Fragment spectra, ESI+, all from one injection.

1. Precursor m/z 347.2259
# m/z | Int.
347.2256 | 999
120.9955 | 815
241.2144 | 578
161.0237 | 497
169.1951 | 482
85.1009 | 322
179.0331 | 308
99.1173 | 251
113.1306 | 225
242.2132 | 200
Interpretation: Tentative composition C18H35O4S+. This scan alone may not settle the call. Estimated probability 0.76. Elutes at 6.5 min.
Peak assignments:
m/z 347.2256 C18H35O4S+ (precursor)
m/z 241.2144 C15H29O2+
m/z 169.1951 C12H25+
m/z 120.9955 C3H5O3S+
m/z 99.1173 C7H15+
m/z 85.1009 C6H13+
Structure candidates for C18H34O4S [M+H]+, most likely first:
CCC(CC)COC(=O)CCSCCC(=O)OCC(CC)CC (0.08)
3-[3-(10-methylundecoxy)-3-oxopropyl]sulfanylpropanoic acid, CC(C)CCCCCCCCCOC(=O)CCSCCC(=O)O (0.08)
hexyl 3-(3-hexoxy-3-oxopropyl)sulfanylpropanoate, CCCCCCOC(=O)CCSCCC(=O)OCCCCCC (0.07)
3-(3-dodecoxy-3-oxopropyl)sulfanylpropanoic acid, CCCCCCCCCCCCOC(=O)CCSCCC(=O)O (0.03)
other (0.74)

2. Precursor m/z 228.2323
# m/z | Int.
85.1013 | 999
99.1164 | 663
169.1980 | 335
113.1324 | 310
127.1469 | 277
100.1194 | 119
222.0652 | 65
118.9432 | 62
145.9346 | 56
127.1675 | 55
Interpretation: Tentative composition C14H30NO+. This scan alone may not settle the call. Estimated probability 0.83. Elutes at 6.5 min.
Peak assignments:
m/z 127.1469 C9H19+
m/z 113.1324 C8H17+
m/z 99.1164 C7H15+
m/z 85.1013 C6H13+

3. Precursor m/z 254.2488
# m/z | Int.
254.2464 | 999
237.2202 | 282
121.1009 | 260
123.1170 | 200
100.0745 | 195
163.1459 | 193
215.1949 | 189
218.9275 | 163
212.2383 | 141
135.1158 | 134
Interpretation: Tentative composition C16H32NO+. Estimated probability 0.88. Elutes at 6.6 min.
Peak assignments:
m/z 254.2464 C16H32NO+ (precursor)
m/z 237.2202 C16H29O+
m/z 212.2383 C14H30N+
m/z 135.1158 C10H15+
m/z 123.1170 C9H15+
m/z 121.1009 C9H13+
m/z 100.0745 C5H10NO+

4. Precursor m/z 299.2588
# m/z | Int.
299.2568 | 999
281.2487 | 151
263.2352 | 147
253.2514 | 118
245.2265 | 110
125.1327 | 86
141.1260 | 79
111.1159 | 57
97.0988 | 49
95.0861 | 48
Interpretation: The ion is C18H35O3+. Elutes at 6.6 min.

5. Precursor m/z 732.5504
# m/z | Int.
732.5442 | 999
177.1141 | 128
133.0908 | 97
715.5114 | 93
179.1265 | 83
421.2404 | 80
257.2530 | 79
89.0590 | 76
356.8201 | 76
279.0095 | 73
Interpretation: Tentative composition C36H78NO13+. Elutes at 6.6 min.

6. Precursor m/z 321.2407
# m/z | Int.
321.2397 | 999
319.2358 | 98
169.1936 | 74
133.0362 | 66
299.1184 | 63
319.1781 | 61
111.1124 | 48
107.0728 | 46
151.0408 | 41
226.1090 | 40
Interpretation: Tentative composition C20H33O3+. This scan alone may not settle the call. Elutes at 6.6 min.

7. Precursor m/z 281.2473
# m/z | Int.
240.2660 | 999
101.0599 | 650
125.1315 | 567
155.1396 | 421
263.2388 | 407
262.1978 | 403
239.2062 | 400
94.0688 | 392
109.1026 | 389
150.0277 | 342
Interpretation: The ion is C18H33O2+. Elutes at 6.7 min.

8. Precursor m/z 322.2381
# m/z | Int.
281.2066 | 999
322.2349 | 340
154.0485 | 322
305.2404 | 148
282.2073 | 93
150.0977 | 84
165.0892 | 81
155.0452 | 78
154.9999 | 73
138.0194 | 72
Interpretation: Tentative composition C19H32NO3+. Another ion of the same compound would help confirm this. Elutes at 6.7 min.

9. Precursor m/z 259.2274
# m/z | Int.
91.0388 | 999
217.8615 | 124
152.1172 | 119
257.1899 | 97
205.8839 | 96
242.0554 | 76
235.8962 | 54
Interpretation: C15H31O3+; most likely C15H30O3 as [M+H]+. No structure assigned. Estimated probability 0.84. Elutes at 6.7 min.
Peak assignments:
m/z 91.0388 C3H7O3+
Structure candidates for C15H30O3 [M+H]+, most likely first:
dodecyl 2-hydroxypropanoate, CCCCCCCCCCCCOC(=O)C(C)O (0.30)
other (0.70)

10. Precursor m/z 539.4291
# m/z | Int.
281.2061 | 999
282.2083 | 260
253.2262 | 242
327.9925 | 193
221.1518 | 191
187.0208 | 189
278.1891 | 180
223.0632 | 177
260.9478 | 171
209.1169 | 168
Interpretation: Tentative composition C30H60NaO6+. Another ion of the same compound would help confirm this. Elutes at 6.7 min.

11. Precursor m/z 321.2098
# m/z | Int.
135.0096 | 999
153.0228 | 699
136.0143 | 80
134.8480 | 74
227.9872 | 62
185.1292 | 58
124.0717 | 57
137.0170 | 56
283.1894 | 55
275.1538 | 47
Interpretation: Tentative composition C16H33O4S+. Another ion of the same compound would help confirm this. Elutes at 6.8 min.

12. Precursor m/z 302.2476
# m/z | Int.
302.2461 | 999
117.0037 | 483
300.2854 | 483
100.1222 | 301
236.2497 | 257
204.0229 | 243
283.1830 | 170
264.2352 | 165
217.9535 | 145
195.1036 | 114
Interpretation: The ion is C18H33NNaO+. Another ion of the same compound would help confirm this. Some main peaks are unassigned, so the spectrum may be mixed. Elutes at 6.8 min.

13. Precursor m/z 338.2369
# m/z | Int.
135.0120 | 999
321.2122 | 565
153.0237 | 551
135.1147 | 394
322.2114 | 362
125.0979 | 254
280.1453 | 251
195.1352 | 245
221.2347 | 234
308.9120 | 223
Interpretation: Tentative composition C16H36NO4S+. This scan alone may not settle the call. Elutes at 6.8 min.

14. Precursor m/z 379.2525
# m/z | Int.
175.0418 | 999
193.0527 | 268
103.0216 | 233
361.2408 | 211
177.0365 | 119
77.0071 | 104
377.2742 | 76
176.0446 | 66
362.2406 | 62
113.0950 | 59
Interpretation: Losses from the precursor: H2O to 361.2408. Tentative formulas, best first: C19H39O5S+, score 0.26; C20H35N4OS+, score 0.08. Elutes at 6.8 min.

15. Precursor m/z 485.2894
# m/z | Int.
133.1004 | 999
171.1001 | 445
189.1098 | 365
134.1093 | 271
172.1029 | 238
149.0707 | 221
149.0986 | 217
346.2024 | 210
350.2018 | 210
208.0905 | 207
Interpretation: Tentative composition C29H41O6+. This scan alone may not settle the call. Some main peaks are unassigned, so the spectrum may be mixed. Elutes at 6.8 min.

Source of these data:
Sample origin: Homo sapiens
Acquired on: maXis
Clinical group: healthy, caries free
Dentition stage: Primary
Material: saliva
Extract: methanol-water (4:1)
Method: C18 reverse phase, ESI positive, maXis
Project: Children Saliva
